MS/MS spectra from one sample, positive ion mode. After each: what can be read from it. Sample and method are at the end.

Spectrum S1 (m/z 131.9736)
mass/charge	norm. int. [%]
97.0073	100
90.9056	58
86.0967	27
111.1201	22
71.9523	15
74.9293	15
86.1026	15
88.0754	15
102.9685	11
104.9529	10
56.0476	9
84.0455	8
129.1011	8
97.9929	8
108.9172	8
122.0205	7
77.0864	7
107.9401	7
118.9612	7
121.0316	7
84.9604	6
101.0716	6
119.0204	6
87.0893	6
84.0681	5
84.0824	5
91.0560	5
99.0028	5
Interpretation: Precursor loses C2H4O2 to 71.9523. Formula: undetermined. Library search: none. tR 395 s.

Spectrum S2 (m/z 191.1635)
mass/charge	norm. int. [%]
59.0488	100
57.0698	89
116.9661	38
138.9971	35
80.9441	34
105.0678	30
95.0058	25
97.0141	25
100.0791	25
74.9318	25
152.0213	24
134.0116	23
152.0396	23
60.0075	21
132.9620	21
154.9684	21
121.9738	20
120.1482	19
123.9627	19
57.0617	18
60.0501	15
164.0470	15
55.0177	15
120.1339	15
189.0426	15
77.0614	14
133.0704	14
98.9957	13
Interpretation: Ion formula probably C10H23O3+. Some main peaks are unassigned, so the spectrum may be mixed. tR 442 s.

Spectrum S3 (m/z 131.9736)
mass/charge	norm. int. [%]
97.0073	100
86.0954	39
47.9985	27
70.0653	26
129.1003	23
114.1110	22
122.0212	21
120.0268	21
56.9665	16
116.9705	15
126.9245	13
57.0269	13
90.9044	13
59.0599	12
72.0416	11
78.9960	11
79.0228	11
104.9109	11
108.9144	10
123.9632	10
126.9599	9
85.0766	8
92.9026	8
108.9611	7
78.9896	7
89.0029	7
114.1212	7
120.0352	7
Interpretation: Formula: undetermined. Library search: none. tR 418 s.

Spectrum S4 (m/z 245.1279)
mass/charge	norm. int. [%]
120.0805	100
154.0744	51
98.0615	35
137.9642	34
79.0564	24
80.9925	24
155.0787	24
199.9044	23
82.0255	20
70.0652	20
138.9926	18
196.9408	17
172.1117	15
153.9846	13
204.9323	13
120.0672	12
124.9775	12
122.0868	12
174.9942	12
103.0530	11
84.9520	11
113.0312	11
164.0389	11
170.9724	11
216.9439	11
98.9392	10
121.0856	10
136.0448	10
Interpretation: Ion formula C14H17N2O2+; adduct and structure open. Some main peaks are unassigned, so the spectrum may be mixed. tR 433 s.

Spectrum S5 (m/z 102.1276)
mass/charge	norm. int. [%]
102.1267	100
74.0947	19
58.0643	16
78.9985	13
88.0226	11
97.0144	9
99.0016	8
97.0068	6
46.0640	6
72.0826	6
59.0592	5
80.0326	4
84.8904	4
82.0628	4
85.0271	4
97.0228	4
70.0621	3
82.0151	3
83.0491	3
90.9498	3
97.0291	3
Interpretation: Likely formula C6H15N ([M+H]+, ion C6H16N+). tR 419 s.

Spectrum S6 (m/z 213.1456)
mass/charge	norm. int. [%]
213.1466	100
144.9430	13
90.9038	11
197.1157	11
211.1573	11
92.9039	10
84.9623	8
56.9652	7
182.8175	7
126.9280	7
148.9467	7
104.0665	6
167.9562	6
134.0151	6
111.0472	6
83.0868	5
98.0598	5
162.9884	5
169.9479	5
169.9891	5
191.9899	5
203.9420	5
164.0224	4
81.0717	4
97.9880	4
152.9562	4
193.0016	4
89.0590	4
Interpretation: Ion formula C10H22NaO3+; adduct and structure open. Another ion of the same compound would help confirm this. tR 443 s.

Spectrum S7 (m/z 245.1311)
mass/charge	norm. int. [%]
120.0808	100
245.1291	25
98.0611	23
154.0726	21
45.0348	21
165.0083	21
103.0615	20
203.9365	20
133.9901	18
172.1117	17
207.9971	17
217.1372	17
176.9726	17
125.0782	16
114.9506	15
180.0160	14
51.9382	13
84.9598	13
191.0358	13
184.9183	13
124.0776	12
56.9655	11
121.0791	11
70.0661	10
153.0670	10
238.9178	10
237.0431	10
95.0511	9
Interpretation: Precursor loses CO to 217.1372. Formula: undetermined. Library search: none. tR 381 s.

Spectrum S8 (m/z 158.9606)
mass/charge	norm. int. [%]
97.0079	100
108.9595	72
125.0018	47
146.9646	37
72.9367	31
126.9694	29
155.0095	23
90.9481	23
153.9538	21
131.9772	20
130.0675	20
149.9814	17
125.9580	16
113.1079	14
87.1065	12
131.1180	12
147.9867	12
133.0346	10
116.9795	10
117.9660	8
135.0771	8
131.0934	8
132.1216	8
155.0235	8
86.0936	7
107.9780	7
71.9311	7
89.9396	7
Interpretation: Reads as inorganic or metal-containing ion. tR 399 s.

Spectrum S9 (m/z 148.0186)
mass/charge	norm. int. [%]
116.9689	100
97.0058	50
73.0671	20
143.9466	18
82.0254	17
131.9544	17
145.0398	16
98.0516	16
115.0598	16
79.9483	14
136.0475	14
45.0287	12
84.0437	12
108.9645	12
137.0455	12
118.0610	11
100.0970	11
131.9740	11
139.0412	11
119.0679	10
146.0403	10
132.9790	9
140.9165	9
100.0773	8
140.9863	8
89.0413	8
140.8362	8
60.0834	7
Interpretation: Formula: undetermined. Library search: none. tR 380 s.

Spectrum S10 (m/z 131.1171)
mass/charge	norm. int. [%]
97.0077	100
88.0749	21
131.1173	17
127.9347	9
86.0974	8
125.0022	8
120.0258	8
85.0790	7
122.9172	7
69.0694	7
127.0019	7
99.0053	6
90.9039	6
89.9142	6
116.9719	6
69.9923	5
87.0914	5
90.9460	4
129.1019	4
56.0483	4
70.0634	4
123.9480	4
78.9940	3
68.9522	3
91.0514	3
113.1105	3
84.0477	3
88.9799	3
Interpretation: Ion formula probably C6H15N2O+. Some main peaks are unassigned, so the spectrum may be mixed. tR 418 s.

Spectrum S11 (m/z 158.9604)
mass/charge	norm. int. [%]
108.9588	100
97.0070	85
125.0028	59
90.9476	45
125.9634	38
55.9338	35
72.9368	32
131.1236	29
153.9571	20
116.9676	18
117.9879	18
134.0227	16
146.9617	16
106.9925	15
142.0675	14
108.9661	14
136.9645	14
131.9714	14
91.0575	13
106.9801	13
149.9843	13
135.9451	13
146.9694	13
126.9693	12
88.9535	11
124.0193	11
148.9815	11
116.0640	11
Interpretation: Reads as inorganic or metal-containing ion. tR 422 s.

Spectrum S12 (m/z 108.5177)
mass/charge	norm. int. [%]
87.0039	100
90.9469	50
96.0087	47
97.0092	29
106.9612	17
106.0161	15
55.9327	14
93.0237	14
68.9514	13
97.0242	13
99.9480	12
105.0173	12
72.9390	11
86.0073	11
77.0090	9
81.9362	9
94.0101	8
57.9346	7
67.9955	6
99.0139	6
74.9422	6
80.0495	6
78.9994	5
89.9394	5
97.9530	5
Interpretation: Formula: undetermined. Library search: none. tR 386 s.

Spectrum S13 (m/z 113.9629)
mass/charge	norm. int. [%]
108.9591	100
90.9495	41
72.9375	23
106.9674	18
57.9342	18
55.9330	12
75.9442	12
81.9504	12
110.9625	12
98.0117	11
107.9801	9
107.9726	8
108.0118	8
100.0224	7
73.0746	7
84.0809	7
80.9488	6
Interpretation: Reads as inorganic or metal-containing ion. tR 403 s.

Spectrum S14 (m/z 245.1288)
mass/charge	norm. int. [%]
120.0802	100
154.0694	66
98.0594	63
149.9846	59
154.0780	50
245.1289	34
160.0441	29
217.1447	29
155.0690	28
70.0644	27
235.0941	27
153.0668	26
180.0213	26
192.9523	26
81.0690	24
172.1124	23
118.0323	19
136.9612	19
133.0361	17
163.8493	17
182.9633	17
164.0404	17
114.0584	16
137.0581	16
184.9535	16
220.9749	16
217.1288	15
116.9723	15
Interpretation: Ion formula probably C14H17N2O2+. Some main peaks are unassigned, so the spectrum may be mixed. tR 401 s.

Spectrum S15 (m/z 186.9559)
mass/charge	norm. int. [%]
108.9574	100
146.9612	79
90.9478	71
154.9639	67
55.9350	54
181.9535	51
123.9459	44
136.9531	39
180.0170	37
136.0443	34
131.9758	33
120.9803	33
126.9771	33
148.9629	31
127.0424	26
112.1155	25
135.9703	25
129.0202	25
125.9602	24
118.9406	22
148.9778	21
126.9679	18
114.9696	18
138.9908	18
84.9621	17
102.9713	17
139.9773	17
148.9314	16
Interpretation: Reads as inorganic or metal-containing ion. tR 376 s.

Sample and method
MS platform: UHPLC-ESI-MS qTof
Study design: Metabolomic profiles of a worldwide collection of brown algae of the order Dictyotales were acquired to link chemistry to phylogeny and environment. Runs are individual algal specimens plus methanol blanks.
Run type: blank
Project: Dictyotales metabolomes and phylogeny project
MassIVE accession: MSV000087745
